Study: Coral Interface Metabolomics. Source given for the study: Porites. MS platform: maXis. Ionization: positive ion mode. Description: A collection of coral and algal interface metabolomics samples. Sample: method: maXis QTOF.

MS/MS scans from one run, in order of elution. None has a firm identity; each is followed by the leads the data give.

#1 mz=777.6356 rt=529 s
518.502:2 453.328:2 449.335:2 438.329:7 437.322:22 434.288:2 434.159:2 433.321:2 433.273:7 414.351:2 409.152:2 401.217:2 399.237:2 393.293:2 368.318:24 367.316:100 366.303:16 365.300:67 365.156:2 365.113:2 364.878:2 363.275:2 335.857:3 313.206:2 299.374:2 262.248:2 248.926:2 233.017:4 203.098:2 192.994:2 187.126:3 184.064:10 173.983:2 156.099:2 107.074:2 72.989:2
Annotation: Ion formula probably C51H85O5+. A better scan would help confirm this. Some main peaks are unassigned, so the spectrum may be mixed.

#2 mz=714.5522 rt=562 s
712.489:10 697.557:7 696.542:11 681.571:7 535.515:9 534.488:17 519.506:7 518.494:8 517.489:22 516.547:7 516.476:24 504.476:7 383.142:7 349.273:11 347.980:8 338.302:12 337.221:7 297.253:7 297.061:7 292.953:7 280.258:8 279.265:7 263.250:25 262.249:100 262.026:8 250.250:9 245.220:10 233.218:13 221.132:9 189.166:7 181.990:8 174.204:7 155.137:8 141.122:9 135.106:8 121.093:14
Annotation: Ion formula probably C40H76NO9+. Some main peaks are unassigned, so the spectrum may be mixed.

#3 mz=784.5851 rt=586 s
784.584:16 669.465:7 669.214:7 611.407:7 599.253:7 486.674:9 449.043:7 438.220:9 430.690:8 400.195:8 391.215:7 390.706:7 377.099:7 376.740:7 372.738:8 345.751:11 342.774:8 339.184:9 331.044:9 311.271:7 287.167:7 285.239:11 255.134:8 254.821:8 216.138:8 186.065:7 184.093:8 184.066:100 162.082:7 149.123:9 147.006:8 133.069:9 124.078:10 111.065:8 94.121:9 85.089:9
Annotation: Ion formula probably C44H83NO8P+.
Fragment ions: 784.584 precursor | 611.407 C34H60O7P+ | 216.138 C14H18NO+ | 147.006 CH8O6P+
